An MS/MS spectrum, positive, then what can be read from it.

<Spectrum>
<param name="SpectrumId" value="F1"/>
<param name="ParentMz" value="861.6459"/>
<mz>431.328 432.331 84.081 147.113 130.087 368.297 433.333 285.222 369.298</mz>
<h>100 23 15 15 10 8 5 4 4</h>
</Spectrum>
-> Possibly a dimer of the ion at 431.328. By mass alone: 147.113 C6H15N2O2+, 130.087 C6H12NO2+, 84.081 C5H10N+. It comes off at 6.4 min.

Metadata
MS platform: maXis
Material: synthetic N-acyl amide mixture from C20:5 fatty acid
Method: LC-MS/MS positive mode, maXis Q-ToF
Run type: standard
Dataset: Synthetic mixtures of acyl amides
